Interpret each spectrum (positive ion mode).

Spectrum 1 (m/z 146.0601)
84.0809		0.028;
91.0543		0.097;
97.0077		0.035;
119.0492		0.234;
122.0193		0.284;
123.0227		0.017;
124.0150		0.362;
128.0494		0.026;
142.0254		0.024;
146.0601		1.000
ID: The ion is C9H8NO+. It comes off at 156 s.

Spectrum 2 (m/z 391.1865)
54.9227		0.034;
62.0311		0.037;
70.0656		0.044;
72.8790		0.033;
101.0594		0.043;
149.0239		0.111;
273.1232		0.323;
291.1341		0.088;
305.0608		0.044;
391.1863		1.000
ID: Candidate ion formulas, none certain: C20H27N2O6+, score 0.68. Under C20H27N2O6+: fragment formulas: 291.1341 C15H19N2O4+, 273.1232 C15H17N2O3+, 149.0239 C8H5O3+, 101.0594 C5H9O2+, 70.0656 C4H8N+. It comes off at 160 s.

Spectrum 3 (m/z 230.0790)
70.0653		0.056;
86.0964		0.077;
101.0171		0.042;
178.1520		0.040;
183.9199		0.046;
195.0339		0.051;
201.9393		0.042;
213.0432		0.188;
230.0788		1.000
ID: Ion formula probably C11H13NNaO3+. This ion alone may not settle the call. It comes off at 161 s.

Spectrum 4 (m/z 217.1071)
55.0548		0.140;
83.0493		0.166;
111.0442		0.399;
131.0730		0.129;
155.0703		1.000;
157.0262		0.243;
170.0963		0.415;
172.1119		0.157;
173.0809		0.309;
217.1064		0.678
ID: C10H17O5+; most likely C10H16O5 as [M+H]+. No structure assigned. It comes off at 161 s.
Peak assignments: 217.1064 precursor; 173.0809 C8H13O4+ (C2H4O lost); 155.0703 C8H11O3+ (C2H6O2 lost); 111.0442 C6H7O2+; 83.0493 C5H7O+; 55.0548 C4H7+
Candidates, with the chance of each: Lactone G (AA-DEG), O=C1CCCCC(=O)OCCOCCO1 as [M+H]+ 0.30; bis(2-hydroxyethyl) hexanedioate, O=C(CCCCC(=O)OCCO)OCCO as [M+H-H2O]+ 0.17; other 0.53

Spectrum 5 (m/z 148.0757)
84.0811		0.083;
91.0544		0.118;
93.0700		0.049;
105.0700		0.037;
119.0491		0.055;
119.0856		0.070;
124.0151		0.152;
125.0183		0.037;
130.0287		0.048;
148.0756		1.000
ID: Ion formula probably C9H10NO+. It comes off at 162 s.

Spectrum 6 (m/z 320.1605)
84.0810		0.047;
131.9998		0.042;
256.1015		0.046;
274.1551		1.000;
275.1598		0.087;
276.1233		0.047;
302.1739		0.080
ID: Mass differences fit CH2O2 to 274.1551. Candidate ion formulas, none certain: C16H22N3O4+, score 0.93. If right, neutral C16H21N3O4, [M+H]+. Under C16H22N3O4+: main product ions: 276.1233 C15H18NO4+, 274.1551 C15H20N3O2+, 84.0810 C5H10N+. It comes off at 162 s.

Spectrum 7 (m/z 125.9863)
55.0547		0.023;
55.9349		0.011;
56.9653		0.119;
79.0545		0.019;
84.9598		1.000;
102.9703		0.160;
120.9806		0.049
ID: Reads as calcium adduct ion (CaC3H4NO2+). It comes off at 163 s.

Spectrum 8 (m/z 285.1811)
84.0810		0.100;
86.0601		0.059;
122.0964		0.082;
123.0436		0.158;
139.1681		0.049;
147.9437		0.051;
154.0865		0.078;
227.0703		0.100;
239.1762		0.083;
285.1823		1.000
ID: Ion formula probably C14H25N2O4+. It comes off at 163 s.
Peak assignments: 285.1823 precursor; 239.1762 C13H23N2O2+ (CH2O2 lost); 154.0865 C8H12NO2+; 123.0436 C7H7O2+; 122.0964 C8H12N+; 86.0601 C4H8NO+; 84.0810 C5H10N+

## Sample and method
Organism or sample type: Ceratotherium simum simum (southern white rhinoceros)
Acquired on: Q Exactive
Preparation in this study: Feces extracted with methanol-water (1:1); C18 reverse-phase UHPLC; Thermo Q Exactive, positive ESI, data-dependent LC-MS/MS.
Latitude and longitude as deposited: 32.88 N, 117.23 W
Extract: methanol-water (1:1)
Sex: female
Health: healthy
Setting: zoo
Method: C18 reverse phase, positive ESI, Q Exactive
Material: feces
Title: SD Zoo - Rhino fecal samples 2019
Repository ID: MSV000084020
